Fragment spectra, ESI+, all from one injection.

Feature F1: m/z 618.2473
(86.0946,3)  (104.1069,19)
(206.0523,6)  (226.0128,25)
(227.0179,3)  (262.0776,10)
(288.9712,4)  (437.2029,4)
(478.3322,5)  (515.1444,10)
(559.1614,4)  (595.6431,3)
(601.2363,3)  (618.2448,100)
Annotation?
Small ions: 104.1069 C5H14NO+. Tentative formulas, best first: C24H41N3NaO14+ (69% of fragment height).

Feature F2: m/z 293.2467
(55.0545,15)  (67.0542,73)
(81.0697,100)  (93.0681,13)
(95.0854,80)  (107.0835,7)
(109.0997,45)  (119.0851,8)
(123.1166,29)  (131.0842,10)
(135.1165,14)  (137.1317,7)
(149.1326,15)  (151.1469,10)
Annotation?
A weak lead: FA 18:3 methyl ester, C19H32O2, [M+H]+. (p = 0.57).
Fragment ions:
  55.0545: C4H7+
  67.0542: C5H7+
  81.0697: C6H9+
  95.0854: C7H11+ (loss of C12H22O2)
  119.0851: C9H11+ (loss of C10H22O2)
  123.1166: C9H15+ (loss of C10H18O2)
  131.0842: C10H11+ (loss of C9H22O2)
  135.1165: C10H15+ (loss of C9H18O2)
  137.1317: C10H17+ (loss of C9H16O2)
  149.1326: C11H17+ (loss of C8H16O2)
  151.1469: C11H19+ (loss of C8H14O2)

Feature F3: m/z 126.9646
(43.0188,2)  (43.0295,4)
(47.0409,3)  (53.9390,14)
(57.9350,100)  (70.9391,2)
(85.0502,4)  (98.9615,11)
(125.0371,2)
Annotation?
Reads as inorganic or metal-containing ion. (p = 0.80).

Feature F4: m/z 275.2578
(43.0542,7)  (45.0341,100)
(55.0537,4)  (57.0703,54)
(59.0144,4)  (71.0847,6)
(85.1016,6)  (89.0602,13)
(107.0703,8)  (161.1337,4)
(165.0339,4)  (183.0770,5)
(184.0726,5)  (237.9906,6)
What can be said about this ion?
Likely 2-(2-dodecoxyethoxy)ethanol, CCCCCCCCCCCCOCCOCCO or a close isomer (C16H34O3, [M+H]+). (p = 0.72).
Fragment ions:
  43.0542: C3H7+
  45.0341: C2H5O+
  57.0703: C4H9+
  71.0847: C5H11+
  85.1016: C6H13+ (loss of C10H22O3)
  107.0703: C4H11O3+ (loss of C12H24)
Chance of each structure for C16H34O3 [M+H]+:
  2-(2-dodecoxyethoxy)ethanol, CCCCCCCCCCCCOCCOCCO: 72%
  other: 28%

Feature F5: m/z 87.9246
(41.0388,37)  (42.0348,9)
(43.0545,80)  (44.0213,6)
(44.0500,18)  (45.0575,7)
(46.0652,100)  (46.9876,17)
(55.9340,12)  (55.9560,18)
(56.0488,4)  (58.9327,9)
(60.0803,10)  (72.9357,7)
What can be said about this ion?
Unassigned.

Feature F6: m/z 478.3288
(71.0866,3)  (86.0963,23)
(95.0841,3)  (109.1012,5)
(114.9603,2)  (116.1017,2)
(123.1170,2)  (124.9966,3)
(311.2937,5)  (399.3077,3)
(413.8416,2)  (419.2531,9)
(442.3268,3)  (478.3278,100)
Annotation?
Tentative composition C24H49NO6P+. Likely class: Glycerophospholipids. (p = 0.84).
Fragment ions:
  86.0963: C5H12N+
  109.1012: C8H13+
  123.1170: C9H15+
  311.2937: C20H39O2+ (loss of C4H10NO4P)
  419.2531: C21H40O6P+ (loss of C3H9N)
  478.3278: C24H49NO6P+ precursor

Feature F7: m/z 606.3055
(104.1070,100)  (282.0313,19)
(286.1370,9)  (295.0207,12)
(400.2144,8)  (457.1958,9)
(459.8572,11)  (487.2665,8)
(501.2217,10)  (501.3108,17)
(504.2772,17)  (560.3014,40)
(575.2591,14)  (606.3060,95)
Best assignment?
Mass differences fit CH2O2 to 560.3014. Small ions: 104.1070 C5H14NO+.

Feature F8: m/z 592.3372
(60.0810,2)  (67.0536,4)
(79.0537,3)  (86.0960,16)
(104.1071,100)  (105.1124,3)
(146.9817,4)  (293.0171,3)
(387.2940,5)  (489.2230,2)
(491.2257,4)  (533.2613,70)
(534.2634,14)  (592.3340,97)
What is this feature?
A weak lead: LPC 22:5, C30H52NO7P, [M+Na]+. (p = 0.56).
Fragment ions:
  67.0536: C5H7+
  86.0960: C5H12N+
  104.1071: C5H14NO+
  146.9817: C2H5NaO4P+
  533.2613: C27H43NaO7P+ (loss of C3H9N)
  592.3340: C30H52NNaO7P+ precursor

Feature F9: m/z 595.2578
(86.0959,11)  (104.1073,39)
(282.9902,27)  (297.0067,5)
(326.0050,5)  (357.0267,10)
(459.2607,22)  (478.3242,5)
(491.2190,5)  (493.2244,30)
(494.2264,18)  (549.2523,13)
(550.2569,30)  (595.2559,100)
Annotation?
Mass differences fit CH2O2 to 549.2523. Small ions: 104.1073 C5H14NO+, 86.0959 C5H12N+.

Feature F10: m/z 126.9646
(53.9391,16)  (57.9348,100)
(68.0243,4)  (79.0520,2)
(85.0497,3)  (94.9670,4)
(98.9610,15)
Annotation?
Reads as inorganic or metal-containing ion. (p = 0.80).

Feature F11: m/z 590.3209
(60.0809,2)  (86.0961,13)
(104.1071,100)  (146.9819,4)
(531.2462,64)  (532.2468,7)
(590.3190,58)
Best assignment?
A weak lead: LPC 22:6, C30H50NO7P, [M+Na]+. (p = 0.69).
Fragment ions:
  86.0961: C5H12N+
  104.1071: C5H14NO+
  531.2462: C27H41NaO7P+ (loss of C3H9N)
  590.3190: C30H50NNaO7P+ precursor

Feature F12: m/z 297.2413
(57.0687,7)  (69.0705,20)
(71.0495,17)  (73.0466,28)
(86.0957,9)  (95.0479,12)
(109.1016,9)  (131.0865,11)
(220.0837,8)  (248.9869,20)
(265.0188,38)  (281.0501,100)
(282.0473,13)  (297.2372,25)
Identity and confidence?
Tentative composition C16H34NaO3+. This ion alone may not settle the call. Much of the strong signal is not assigned to this ion.

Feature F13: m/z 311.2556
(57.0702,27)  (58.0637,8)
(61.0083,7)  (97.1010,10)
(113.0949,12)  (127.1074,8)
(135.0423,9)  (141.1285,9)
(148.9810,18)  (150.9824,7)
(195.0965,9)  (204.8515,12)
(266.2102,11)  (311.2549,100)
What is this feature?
Small ions: 97.1010 C7H13+, 57.0702 C4H9+.

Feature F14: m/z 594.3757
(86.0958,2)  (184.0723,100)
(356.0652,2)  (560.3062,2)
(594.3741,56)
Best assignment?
A weak lead: PC 21:1;O, C29H56NO9P, [M+H]+. (p = 0.54).
Fragment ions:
  184.0723: C5H15NO4P+
  594.3741: C29H57NO9P+ precursor

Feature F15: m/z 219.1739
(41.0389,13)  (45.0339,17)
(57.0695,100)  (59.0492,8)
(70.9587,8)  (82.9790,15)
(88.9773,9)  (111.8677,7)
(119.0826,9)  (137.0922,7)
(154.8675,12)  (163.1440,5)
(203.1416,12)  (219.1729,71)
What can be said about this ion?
Ion C15H23O+, likely [M+H]+ of C15H22O; structure open. (p = 0.77).
Fragment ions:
  41.0389: C3H5+ (loss of C12H18O)
  45.0339: C2H5O+ (loss of C13H18)
  57.0695: C4H9+ (loss of C11H14O)
  59.0492: C3H7O+ (loss of C12H16)
  203.1416: C14H19O+ (loss of CH4)
  219.1729: C15H23O+ precursor

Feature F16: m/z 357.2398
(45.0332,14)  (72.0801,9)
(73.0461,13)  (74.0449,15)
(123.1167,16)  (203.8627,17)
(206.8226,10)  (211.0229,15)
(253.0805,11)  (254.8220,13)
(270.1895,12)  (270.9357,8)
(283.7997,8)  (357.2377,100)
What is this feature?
Small ions: 123.1167 C9H15+, 72.0801 C4H10N+, 45.0332 C2H5O+.

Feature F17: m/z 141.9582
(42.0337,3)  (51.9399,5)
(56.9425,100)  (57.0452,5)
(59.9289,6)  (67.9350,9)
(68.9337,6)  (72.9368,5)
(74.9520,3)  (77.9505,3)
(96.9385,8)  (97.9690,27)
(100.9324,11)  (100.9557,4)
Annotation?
Reads as inorganic or metal-containing ion. (p = 0.80).

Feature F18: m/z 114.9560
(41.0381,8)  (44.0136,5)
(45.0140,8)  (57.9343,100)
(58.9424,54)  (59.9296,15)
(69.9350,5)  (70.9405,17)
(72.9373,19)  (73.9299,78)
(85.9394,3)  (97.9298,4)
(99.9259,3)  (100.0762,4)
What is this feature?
Reads as inorganic or metal-containing ion. (p = 0.80).

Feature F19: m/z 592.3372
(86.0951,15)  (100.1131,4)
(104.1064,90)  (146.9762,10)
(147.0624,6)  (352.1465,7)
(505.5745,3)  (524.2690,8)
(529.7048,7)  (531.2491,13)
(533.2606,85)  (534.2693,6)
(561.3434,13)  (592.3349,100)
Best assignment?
Probably LPC 22:5, C30H52NO7P, as [M+Na]+. This ion alone may not settle the call. (p = 0.89).
Fragment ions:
  104.1064: C5H14NO+
  352.1465: C12H28NNaO7P+
  533.2606: C27H43NaO7P+ (loss of C3H9N)
  592.3349: C30H52NNaO7P+ precursor

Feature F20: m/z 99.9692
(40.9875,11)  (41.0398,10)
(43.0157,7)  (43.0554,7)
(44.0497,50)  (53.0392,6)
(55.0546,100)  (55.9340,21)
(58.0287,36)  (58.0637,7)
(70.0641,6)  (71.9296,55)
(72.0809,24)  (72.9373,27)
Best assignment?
No annotation.

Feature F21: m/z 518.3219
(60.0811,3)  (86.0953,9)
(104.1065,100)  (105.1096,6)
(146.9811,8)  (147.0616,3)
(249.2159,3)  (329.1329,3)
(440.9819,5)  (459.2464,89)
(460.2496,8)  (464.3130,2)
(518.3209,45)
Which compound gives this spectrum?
Probably LPC 16:0, C24H50NO7P, as [M+Na]+. (p = 0.71).
Fragment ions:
  86.0953: C5H12N+
  104.1065: C5H14NO+
  146.9811: C2H5NaO4P+
  459.2464: C21H41NaO7P+ (loss of C3H9N)
  518.3209: C24H50NNaO7P+ precursor

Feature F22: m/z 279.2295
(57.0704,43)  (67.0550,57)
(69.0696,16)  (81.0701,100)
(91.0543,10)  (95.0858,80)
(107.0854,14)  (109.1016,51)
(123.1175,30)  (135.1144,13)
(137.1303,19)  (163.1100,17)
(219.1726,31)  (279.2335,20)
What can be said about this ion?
Tentative composition C18H31O2+. (p = 0.80).
Fragment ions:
  57.0704: C4H9+
  69.0696: C5H9+
  81.0701: C6H9+ (loss of C12H22O2)
  91.0543: C7H7+ (loss of C11H24O2)
  95.0858: C7H11+ (loss of C11H20O2)
  107.0854: C8H11+ (loss of C10H20O2)
  109.1016: C8H13+ (loss of C10H18O2)
  219.1726: C15H23O+ (loss of C3H8O)
  279.2335: C18H31O2+ precursor

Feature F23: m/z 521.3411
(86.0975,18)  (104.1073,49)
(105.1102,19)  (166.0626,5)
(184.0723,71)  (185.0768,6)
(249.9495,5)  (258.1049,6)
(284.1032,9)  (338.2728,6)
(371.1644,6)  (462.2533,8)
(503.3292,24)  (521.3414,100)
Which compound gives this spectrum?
A weak lead: LPC 18:2, C26H50NO7P, [M+H]+. The selected precursor is its M+1 isotope peak. (p = 0.63).

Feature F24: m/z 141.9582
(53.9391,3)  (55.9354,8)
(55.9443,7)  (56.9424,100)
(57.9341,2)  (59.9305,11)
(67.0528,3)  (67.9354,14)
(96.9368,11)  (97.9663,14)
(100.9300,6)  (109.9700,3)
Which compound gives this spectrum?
Reads as inorganic or metal-containing ion. (p = 0.80).

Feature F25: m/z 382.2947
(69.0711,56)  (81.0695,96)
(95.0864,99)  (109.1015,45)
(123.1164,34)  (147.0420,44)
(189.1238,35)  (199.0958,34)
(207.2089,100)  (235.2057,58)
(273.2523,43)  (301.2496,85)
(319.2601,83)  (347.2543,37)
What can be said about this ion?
The ion is C22H40NO4+.

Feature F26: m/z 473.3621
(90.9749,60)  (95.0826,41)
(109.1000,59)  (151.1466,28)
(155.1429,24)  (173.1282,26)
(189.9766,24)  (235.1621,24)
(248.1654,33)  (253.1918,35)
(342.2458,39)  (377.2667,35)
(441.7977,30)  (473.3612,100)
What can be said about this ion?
Tentative composition C30H49O4+. Much of the strong signal is not assigned to this ion.

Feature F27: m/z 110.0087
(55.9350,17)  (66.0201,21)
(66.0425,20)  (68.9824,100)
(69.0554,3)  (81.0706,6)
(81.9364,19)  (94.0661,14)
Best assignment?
Reads as inorganic or metal-containing ion. (p = 0.80).

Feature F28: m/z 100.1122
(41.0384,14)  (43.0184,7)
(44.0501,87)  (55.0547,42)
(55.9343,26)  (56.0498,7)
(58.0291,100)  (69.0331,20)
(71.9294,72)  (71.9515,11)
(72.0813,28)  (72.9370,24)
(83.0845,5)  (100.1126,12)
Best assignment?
Ion C6H14N+, likely [M+H]+ of C6H13N; structure open.

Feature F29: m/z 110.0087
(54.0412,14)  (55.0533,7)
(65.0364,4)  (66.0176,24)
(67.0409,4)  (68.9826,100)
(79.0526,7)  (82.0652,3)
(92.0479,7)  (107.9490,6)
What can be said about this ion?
Reads as inorganic or metal-containing ion. (p = 0.80).

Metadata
Sample origin: Homo sapiens
Acquired on: 6545 Q-TOF LC/MS
Dataset: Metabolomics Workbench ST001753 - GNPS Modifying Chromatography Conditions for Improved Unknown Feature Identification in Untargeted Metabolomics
